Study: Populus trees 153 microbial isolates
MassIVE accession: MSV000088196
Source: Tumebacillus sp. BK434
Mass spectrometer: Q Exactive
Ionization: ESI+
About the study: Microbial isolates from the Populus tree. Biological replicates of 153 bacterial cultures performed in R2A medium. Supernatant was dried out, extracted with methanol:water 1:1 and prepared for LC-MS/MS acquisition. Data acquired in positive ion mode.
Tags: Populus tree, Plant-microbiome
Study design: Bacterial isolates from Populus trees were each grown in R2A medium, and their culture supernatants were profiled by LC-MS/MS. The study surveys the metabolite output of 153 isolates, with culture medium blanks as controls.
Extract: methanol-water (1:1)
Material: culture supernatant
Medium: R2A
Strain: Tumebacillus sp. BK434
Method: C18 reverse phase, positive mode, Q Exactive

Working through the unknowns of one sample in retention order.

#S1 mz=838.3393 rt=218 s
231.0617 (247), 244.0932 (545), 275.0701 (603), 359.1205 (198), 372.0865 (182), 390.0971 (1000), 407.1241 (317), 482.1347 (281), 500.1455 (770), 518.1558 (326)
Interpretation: No confident formula. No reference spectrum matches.

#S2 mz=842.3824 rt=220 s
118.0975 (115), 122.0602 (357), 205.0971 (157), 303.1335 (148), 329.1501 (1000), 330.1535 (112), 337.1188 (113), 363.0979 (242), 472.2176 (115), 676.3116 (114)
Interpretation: By mass alone: 122.0602 C7H8NO+, 118.0975 C4H12N3O+. No confident formula. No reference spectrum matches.

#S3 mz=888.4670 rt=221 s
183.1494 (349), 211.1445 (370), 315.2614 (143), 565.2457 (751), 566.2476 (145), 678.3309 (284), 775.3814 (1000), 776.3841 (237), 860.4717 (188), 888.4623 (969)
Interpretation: Precursor loses CO to 860.4717. No confident formula. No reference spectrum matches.

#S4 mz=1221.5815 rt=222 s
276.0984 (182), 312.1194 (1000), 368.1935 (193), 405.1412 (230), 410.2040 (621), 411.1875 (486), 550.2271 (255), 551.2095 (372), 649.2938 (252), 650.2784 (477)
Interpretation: No confident formula. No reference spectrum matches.

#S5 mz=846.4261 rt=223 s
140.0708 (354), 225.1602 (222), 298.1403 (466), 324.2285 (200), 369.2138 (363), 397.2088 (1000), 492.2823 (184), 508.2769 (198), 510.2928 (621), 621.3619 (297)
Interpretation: By mass alone: 140.0708 C7H10NO2+. No confident formula. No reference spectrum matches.

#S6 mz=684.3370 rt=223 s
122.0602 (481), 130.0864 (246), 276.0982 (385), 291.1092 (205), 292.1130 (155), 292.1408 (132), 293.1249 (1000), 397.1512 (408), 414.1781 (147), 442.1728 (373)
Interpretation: By mass alone: 130.0864 C6H12NO2+, 122.0602 C7H8NO+. No confident formula. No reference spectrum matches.

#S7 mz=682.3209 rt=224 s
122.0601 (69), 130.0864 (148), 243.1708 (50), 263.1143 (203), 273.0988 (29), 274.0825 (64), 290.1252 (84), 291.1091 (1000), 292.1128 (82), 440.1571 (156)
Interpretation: By mass alone: 130.0864 C6H12NO2+, 122.0601 C7H8NO+. No confident formula. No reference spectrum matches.

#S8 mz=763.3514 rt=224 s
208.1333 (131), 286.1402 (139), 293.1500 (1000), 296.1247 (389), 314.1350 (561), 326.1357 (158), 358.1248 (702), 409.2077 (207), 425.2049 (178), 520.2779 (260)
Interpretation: No confident formula. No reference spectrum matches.

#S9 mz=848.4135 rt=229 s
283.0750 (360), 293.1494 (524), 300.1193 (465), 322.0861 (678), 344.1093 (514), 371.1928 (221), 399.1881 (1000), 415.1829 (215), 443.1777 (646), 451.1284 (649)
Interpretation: No confident formula. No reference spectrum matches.

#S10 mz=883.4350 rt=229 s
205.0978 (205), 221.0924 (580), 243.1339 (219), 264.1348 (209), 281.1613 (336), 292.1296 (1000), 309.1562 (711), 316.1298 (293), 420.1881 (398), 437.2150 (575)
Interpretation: No confident formula. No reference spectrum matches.

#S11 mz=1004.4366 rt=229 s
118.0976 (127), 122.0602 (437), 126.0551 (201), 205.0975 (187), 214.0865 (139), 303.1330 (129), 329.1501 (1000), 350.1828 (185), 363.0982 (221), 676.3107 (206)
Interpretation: By mass alone: 126.0551 C6H8NO2+, 122.0602 C7H8NO+, 118.0976 C4H12N3O+. No confident formula. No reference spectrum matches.

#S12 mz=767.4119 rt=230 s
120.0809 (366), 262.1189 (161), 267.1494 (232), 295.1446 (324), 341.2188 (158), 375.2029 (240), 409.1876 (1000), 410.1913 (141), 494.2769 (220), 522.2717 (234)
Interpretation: By mass alone: 120.0809 C8H10N+. Commonly read as 120.0809 (phenylalanine immonium), though other structures fit. No confident formula. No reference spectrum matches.

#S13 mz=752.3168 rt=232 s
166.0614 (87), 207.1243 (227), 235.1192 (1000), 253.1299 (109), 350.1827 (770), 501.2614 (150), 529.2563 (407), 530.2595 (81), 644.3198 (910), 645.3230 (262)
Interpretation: No confident formula. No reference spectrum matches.

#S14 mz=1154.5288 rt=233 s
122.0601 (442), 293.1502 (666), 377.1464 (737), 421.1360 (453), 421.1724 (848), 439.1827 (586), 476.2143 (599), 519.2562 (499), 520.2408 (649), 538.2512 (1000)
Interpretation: By mass alone: 122.0601 C7H8NO+. No confident formula. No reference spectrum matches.

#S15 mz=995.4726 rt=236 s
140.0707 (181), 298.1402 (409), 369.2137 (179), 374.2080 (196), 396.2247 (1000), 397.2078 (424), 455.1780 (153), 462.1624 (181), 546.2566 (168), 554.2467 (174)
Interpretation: By mass alone: 140.0707 C7H10NO2+. No confident formula. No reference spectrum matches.

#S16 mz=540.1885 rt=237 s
221.0924 (168), 238.1189 (43) (C11H16N3O3+), 264.1347 (56), 281.1614 (71), 292.1296 (145), 293.1331 (34), 309.1563 (63), 335.1370 (202), 432.1900 (1000), 433.1932 (169)
Interpretation: Best ion formula, uncertain: C25H32N3NaO7P+. Likely class: Carboxylic acids and derivatives. This ion alone may not settle the call.

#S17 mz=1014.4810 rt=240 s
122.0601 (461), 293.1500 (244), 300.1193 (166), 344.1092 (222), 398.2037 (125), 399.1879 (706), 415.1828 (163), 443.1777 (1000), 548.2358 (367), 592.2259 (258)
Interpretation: By mass alone: 122.0601 C7H8NO+. No confident formula. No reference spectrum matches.

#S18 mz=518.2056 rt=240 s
116.0707 (404) (C5H10NO2+), 120.0809 (1000) (C8H10N+), 121.0842 (46), 228.0786 (86) (C10H15NO3P+), 263.1393 (39), 267.1494 (865) (C17H19N2O+), 268.1530 (97), 295.1444 (376) (C18H19N2O2+), 296.1479 (53), 375.1472 (151) (C19H24N2O4P+)
Interpretation: Likely formula C25H32N3O7P ([M+H]+, ion C25H33N3O7P+). Likely class: Carboxylic acids and derivatives.

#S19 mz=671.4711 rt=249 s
185.1650 (446) (C10H21N2O+), 187.1443 (414) (C9H19N2O2+), 213.1599 (1000) (C11H21N2O2+), 215.1393 (715) (C10H19N2O3+), 245.1861 (252) (C12H25N2O3+), 296.1971 (297) (C15H26N3O3+), 310.2127 (417) (C16H28N3O3+), 326.2443 (192) (C17H32N3O3+), 409.2812 (712), 427.2917 (345) (C21H39N4O5+)
Interpretation: Best ion formula, uncertain: C33H63N6O8+.

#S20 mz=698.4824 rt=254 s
239.1757 (305) (C13H23N2O2+), 270.1815 (221) (C13H24N3O3+), 284.1972 (616) (C14H26N3O3+), 327.2393 (214) (C16H31N4O3+), 341.2188 (1000) (C16H29N4O4+), 355.2345 (591) (C17H31N4O4+), 409.2817 (302) (C21H37N4O4+), 426.3080 (472), 454.3028 (786) (C22H40N5O5+), 468.3190 (200) (C23H42N5O5+)
Interpretation: Best ion formula, uncertain: C34H64N7O8+.

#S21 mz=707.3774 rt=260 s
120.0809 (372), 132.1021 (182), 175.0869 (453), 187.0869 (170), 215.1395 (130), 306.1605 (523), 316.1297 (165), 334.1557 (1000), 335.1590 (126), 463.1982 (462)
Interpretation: By mass alone: 132.1021 C6H14NO2+, 120.0809 C8H10N+. Commonly read as 120.0809 (phenylalanine immonium), though other structures fit. No confident formula. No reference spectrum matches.

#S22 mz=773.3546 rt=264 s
104.0529 (232) (C4H10NS+), 120.0809 (122) (C8H10N+), 219.0801 (180), 221.1288 (1000) (C12H17N2O2+), 229.1184 (110) (C10H17N2O4+), 247.0751 (129), 249.1237 (848) (C13H17N2O3+), 297.1273 (158), 376.1873 (119), 477.2350 (181)
Interpretation: Best ion formula, uncertain: C37H53N6O10S+.

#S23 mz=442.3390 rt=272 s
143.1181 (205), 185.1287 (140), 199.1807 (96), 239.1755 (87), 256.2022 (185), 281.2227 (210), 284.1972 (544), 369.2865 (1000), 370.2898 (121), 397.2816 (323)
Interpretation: Precursor loses C2H7N to 397.2816. By mass alone: 143.1181 C7H15N2O+. Formula candidates: C22H44N5O4+ (score 0.31, explains 89%). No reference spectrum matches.

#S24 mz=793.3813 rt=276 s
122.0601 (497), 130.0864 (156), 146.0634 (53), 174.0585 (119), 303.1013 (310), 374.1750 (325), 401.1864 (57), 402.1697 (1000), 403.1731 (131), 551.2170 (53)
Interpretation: By mass alone: 130.0864 C6H12NO2+, 122.0601 C7H8NO+. No confident formula. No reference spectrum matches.

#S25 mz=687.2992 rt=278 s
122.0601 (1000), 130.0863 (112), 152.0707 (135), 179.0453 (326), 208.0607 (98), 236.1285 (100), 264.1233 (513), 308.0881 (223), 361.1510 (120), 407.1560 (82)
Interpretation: By mass alone: 152.0707 C8H10NO2+, 130.0863 C6H12NO2+, 122.0601 C7H8NO+. No confident formula. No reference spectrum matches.

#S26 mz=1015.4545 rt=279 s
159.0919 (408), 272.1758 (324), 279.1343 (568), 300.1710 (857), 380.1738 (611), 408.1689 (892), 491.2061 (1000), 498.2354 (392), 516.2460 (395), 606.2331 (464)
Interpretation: By mass alone: 159.0919 C10H11N2+. Commonly read as 159.0919 (tryptophan immonium), though other structures fit. No confident formula. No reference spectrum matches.

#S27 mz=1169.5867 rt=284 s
293.1498 (139) (C15H21N2O4+), 362.1829 (320) (C19H26N2O5+•), 390.1776 (744) (C17H28NO9+), 519.2203 (192), 648.2632 (1000), 649.2658 (127), 747.3315 (542), 748.3335 (137), 860.4153 (98), 971.4834 (151)
Interpretation: Best ion formula, uncertain: C70H81N4O12+.

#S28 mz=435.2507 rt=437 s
101.0598 (167) (C5H9O2+), 109.1013 (130) (C8H13+), 113.0599 (198) (C6H9O2+), 123.0805 (316) (C8H11O+), 137.0000 (509) (C3H6O4P+), 155.0106 (887) (C3H8O5P+), 193.0260 (169) (C6H10O5P+), 211.0367 (157) (C6H12O6P+), 299.2585 (1000) (C18H35O3+), 435.2524 (362) (precursor)
Interpretation: Best ion formula, uncertain: C21H40O7P+. This ion alone may not settle the call.

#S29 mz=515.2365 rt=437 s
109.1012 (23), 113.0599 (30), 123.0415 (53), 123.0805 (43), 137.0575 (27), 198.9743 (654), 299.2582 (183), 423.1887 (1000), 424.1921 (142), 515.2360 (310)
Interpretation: Formula candidates: C25H36N2NaO8+ (score 0.10, explains 93%). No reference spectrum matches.

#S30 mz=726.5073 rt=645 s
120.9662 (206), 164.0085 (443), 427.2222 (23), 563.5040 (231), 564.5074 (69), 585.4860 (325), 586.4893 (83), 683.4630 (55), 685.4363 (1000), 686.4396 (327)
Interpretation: Best ion formula, uncertain: C38H74NNaO8P+. Much of the strong signal is not assigned to this ion.

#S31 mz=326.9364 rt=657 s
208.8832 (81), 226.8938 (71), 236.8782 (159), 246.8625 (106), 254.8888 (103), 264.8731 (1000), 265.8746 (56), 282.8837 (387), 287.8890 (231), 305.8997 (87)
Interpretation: Reads as inorganic or metal-containing ion.
